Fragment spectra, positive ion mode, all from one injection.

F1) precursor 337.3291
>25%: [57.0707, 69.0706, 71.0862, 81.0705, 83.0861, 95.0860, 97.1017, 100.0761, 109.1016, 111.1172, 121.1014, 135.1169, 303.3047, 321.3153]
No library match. No formula scored well. Small ions: 135.1169 C10H15+, 121.1014 C9H13+, 111.1172 C8H15+, 109.1016 C8H13+, 100.0761 C5H10NO+, 97.1017 C7H13+, 95.0860 C7H11+, 83.0861 C6H11+, 81.0705 C6H9+, 71.0862 C5H11+, 69.0706 C5H9+. Retention time: 1.3 min. Collision energy 35.

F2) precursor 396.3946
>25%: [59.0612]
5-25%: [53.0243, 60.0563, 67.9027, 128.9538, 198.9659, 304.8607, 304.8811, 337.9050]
Ion formula probably C24H50N3O+. This ion alone may not settle the call. (p = 0.87). Retention time: 1.4 min. Collision energy 35.
Fragment ions: m/z 59.0612 C2H7N2+

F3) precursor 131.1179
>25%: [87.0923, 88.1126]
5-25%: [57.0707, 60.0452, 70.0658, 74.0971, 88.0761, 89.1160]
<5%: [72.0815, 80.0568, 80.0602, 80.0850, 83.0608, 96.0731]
C6H15N2O+; most likely C6H14N2O as [M+H]+. No structure assigned. (p = 0.86) The spectrum may be mixed. Retention time: 1.3 min. Collision energy 35.
Fragment ions: m/z 57.0707 C4H9+ (loss of C2H6N2O); m/z 60.0452 C2H6NO+ (loss of C4H9N); m/z 70.0658 C4H8N+ (loss of C2H7NO); m/z 72.0815 C4H10N+ (loss of C2H5NO); m/z 74.0971 C4H12N+ (loss of C2H3NO); m/z 87.0923 C4H11N2+ (loss of C2H4O); m/z 88.0761 C4H10NO+ (loss of C2H5N); m/z 88.1126 C5H14N+ (loss of HNCO)

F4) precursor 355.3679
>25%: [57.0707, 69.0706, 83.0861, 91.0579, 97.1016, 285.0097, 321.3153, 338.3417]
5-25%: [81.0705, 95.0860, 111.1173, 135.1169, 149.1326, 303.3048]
C22H47N2O+; most likely C22H43NO as [M+NH4]+. No structure assigned. (p = 0.77). Retention time: 1.3 min. Collision energy 35.
Fragment ions: m/z 57.0707 C4H9+; m/z 69.0706 C5H9+; m/z 81.0705 C6H9+; m/z 83.0861 C6H11+; m/z 95.0860 C7H11+; m/z 97.1016 C7H13+; m/z 111.1173 C8H15+; m/z 135.1169 C10H15+; m/z 149.1326 C11H17+; m/z 338.3417 C22H44NO+ (loss of NH3)

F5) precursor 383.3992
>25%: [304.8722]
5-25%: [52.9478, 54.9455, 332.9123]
Ion formula probably C24H51N2O+. A better scan would help confirm this. Much of the strong signal is not assigned to this ion. Retention time: 1.3 min. Collision energy 35.

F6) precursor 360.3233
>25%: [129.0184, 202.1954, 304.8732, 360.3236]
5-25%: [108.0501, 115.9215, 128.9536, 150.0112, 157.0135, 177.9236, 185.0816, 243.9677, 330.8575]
Ion formula C22H43NNaO+; adduct and structure open. This ion alone may not settle the call. Retention time: 1.3 min. Collision energy 35.

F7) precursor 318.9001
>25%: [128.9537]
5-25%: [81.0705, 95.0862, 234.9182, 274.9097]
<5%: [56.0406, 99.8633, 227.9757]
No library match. No formula scored well. Small ions: 95.0862 C7H11+, 81.0705 C6H9+. Retention time: 1.5 min. Collision energy 35.

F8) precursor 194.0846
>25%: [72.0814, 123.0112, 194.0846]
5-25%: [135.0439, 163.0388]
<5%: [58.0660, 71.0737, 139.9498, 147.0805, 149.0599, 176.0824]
Ion formula probably C7H16NO3S+. (p = 0.77). Retention time: 1.6 min. Collision energy 35.
Fragment ions: m/z 58.0660 C3H8N+; m/z 72.0814 C4H10N+; m/z 123.0112 C3H7O3S+ (loss of C4H9N); m/z 194.0846 precursor

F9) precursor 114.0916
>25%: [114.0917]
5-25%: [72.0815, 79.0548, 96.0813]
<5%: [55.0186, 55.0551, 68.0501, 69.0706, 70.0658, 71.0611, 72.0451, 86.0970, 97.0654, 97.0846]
C6H12NO+; most likely C6H11NO as [M+H]+. No structure assigned. (p = 0.79). Retention time: 1.4 min. Collision energy 35.
Ranked candidates for C6H13NO2 [M+H-H2O]+: Aminocaproic acid, NCCCCCC(=O)O (0.08); Leucine, CC(C)CC(N)C(=O)O (0.03); not listed (0.89)
Fragment ions: m/z 55.0186 C3H3O+ (loss of C3H9N); m/z 55.0551 C4H7+ (loss of C2H5NO); m/z 68.0501 C4H6N+ (loss of C2H6O); m/z 69.0706 C5H9+ (loss of CH3NO); m/z 70.0658 C4H8N+ (loss of C2H4O); m/z 72.0451 C3H6NO+ (loss of C3H6); m/z 72.0815 C4H10N+ (loss of C2H2O); m/z 79.0548 C6H7+ (loss of H2O + NH3); m/z 86.0970 C5H12N+ (loss of CO); m/z 96.0813 C6H10N+ (loss of H2O); m/z 97.0654 C6H9O+ (loss of NH3); m/z 114.0917 precursor

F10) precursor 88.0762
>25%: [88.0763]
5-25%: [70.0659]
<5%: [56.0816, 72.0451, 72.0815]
C4H10NO+; most likely C4H9NO as [M+H]+. No structure assigned. (p = 0.83). Retention time: 1.4 min. Collision energy 35.
Fragment ions: m/z 70.0659 C4H8N+ (loss of H2O); m/z 72.0451 C3H6NO+ (loss of CH4); m/z 88.0763 precursor

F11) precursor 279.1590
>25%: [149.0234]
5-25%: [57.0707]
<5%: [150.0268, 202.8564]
C16H23O4+; most likely C16H22O4 as [M+H]+. No structure assigned. Class: Benzene and substituted derivatives. (p = 1.00). Retention time: 1.4 min. Collision energy 35.
Ranked candidates for C16H22O4 [M+H]+: Dibutyl phthalate, CCCCOC(=O)c1ccccc1C(=O)OCCCC (0.30); Diisobutyl phthalate, CC(C)COC(=O)c1ccccc1C(=O)OCC(C)C (0.11); not listed (0.59)
Fragment ions: m/z 57.0707 C4H9+; m/z 149.0234 C8H5O3+

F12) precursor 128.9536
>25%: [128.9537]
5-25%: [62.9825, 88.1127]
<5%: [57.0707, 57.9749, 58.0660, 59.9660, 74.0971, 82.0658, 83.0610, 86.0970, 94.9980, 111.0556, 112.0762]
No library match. No formula scored well. Retention time: 1.5 min. Collision energy 35.

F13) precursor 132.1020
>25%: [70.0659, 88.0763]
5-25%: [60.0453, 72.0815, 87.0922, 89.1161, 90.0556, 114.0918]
C6H14NO2+; most likely C6H13NO2 as [M+H]+. No structure assigned. (p = 0.83). Retention time: 1.4 min. Collision energy 35.
Ranked candidates for C6H13NO2 [M+H]+: 4-(2-Hydroxyethyl)morpholine, OCCN1CCOCC1 (0.17); not listed (0.83)
Fragment ions: m/z 60.0453 C2H6NO+ (loss of C4H8O); m/z 70.0659 C4H8N+ (loss of C2H6O2); m/z 72.0815 C4H10N+ (loss of C2H4O2); m/z 88.0763 C4H10NO+ (loss of C2H4O); m/z 90.0556 C3H8NO2+ (loss of C3H6); m/z 114.0918 C6H12NO+ (loss of H2O)

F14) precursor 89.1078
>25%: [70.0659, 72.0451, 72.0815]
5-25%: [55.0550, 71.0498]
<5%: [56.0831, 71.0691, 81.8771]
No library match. No formula scored well. Mass differences fit NH3 to 72.0815. Small ions: 72.0815 C4H10N+. The spectrum may be mixed. Retention time: 1.3 min. Collision energy 35.

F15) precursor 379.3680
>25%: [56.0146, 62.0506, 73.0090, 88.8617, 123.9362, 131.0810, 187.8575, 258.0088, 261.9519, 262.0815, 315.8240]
Ion formula C24H47N2O+; adduct and structure open. This ion alone may not settle the call. Much of the strong signal is not assigned to this ion. Retention time: 1.3 min. Collision energy 35.

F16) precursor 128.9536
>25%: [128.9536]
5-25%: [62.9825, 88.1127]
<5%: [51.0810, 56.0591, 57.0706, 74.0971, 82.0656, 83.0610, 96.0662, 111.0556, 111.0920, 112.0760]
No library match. No formula scored well. Retention time: 1.3 min. Collision energy 35.

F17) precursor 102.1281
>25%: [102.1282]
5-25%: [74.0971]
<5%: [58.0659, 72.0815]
Tentatively Triethylamine, CCN(CC)CC (C6H15N, [M+H]+). Class: Organonitrogen compounds. (p = 0.55). Retention time: 1.5 min. Collision energy 35.
Ranked candidates for C6H15N [M+H]+: Triethylamine, CCN(CC)CC (0.55); not listed (0.45)
Fragment ions: m/z 58.0659 C3H8N+ (loss of C3H8); m/z 72.0815 C4H10N+ (loss of C2H6); m/z 74.0971 C4H12N+ (loss of C2H4); m/z 102.1282 precursor

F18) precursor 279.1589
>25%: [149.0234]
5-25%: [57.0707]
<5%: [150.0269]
C16H23O4+; most likely C16H22O4 as [M+H]+. No structure assigned. (p = 1.00). Retention time: 1.5 min. Collision energy 35.
Ranked candidates for C16H22O4 [M+H]+: Dibutyl phthalate, CCCCOC(=O)c1ccccc1C(=O)OCCCC (0.30); Diisobutyl phthalate, CC(C)COC(=O)c1ccccc1C(=O)OCC(C)C (0.11); not listed (0.59)
Fragment ions: m/z 57.0707 C4H9+; m/z 149.0234 C8H5O3+

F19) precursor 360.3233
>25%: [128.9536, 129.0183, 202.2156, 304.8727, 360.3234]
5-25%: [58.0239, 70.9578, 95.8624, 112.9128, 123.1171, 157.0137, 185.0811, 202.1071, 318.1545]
Ion formula C22H43NNaO+; adduct and structure open. This ion alone may not settle the call. Retention time: 1.5 min. Collision energy 35.

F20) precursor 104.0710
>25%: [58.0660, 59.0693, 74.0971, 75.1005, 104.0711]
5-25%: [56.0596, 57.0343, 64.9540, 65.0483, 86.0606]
Ion formula C4H10NO2+; adduct and structure open. Retention time: 1.3 min. Collision energy 35.

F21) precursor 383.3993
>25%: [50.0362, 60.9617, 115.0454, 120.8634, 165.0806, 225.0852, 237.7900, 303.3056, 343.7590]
Ion formula probably C24H51N2O+. A better scan would help confirm this. Much of the strong signal is not assigned to this ion. Retention time: 1.5 min. Collision energy 35.

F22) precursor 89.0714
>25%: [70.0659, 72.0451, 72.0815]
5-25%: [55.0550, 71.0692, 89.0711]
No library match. No formula scored well. Mass differences fit NH3 to 72.0451. Small ions: 72.0451 C3H6NO+. The spectrum may be mixed. Retention time: 1.3 min. Collision energy 35.

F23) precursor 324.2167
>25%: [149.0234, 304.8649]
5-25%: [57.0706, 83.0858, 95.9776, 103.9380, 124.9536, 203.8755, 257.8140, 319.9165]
Ion formula probably C18H30NO4+. (p = 0.89). Retention time: 1.5 min. Collision energy 35.
Fragment ions: m/z 57.0706 C4H9+; m/z 83.0858 C6H11+; m/z 149.0234 C8H5O3+

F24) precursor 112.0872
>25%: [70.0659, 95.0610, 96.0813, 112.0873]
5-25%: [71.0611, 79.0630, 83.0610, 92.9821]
C5H10N3+; most likely C5H9N3 as [M+H]+. No structure assigned. (p = 0.88). Retention time: 1.4 min. Collision energy 35.
Fragment ions: m/z 70.0659 C4H8N+ (loss of CH2N2); m/z 71.0611 C3H7N2+ (loss of C2H3N); m/z 83.0610 C4H7N2+ (loss of CH3N); m/z 95.0610 C5H7N2+ (loss of NH3); m/z 112.0873 precursor

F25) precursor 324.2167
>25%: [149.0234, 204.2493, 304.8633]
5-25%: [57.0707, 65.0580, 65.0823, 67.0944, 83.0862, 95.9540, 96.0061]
Ion formula probably C18H30NO4+. (p = 0.88). Retention time: 1.3 min. Collision energy 35.
Ranked candidates for C18H26O4 [M+NH4]+: Monoisodecyl phthalate, CC(C)CCCCCCCOC(=O)c1ccccc1C(=O)O (0.04); 4-decoxycarbonylbenzoic acid, CCCCCCCCCCOC(=O)c1ccc(C(=O)O)cc1 (in silico) (0.03); Decyl hydrogen phthalate, CCCCCCCCCCOC(=O)c1ccccc1C(=O)O (0.03); not listed (0.90)
Fragment ions: m/z 57.0707 C4H9+; m/z 83.0862 C6H11+; m/z 149.0234 C8H5O3+

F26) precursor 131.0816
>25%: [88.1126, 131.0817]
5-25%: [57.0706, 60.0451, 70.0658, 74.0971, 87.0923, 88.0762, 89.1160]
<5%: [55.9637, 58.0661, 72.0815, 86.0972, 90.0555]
C5H11N2O2+; most likely C5H10N2O2 as [M+H]+. No structure assigned. The spectrum may be mixed. Retention time: 1.4 min. Collision energy 35.

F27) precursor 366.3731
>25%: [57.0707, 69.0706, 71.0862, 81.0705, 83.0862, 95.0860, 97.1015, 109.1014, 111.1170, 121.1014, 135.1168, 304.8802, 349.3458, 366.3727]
Tentatively the lipid FA 24:1 amide (C24H47NO, [M+H]+). (p = 0.56). Retention time: 1.4 min. Collision energy 35.
Fragment ions: m/z 57.0707 C4H9+; m/z 69.0706 C5H9+; m/z 71.0862 C5H11+; m/z 81.0705 C6H9+; m/z 83.0862 C6H11+; m/z 95.0860 C7H11+; m/z 97.1015 C7H13+; m/z 109.1014 C8H13+; m/z 111.1170 C8H15+; m/z 121.1014 C9H13+; m/z 135.1168 C10H15+; m/z 366.3727 precursor

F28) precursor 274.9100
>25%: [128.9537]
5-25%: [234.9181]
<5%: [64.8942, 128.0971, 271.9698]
Likely inorganic or metal-containing ion. (p = 0.65). Retention time: 1.4 min. Collision energy 35.

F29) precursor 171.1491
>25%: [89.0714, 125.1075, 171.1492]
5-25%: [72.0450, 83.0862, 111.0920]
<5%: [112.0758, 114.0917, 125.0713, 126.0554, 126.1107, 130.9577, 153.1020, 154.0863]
C9H19N2O+; most likely C9H18N2O as [M+H]+. No structure assigned. (p = 0.81) The spectrum may be mixed. Retention time: 1.3 min. Collision energy 35.
Fragment ions: m/z 72.0450 C3H6NO+ (loss of C6H13N); m/z 83.0862 C6H11+ (loss of C3H8N2O); m/z 89.0714 C3H9N2O+ (loss of C6H10); m/z 111.0920 C6H11N2+ (loss of C3H8O); m/z 125.1075 C7H13N2+ (loss of C2H6O); m/z 171.1492 precursor

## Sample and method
Organism: Bacteroides thetaiotaomicron
Instrument: Thermo Q-Exactive HF
Sample metadata: strain: ATCC 29148; method: HILIC-HRMS; time: 24 h; treatment: 13C-labelled inulin tracer; material: microbial cells
Dataset: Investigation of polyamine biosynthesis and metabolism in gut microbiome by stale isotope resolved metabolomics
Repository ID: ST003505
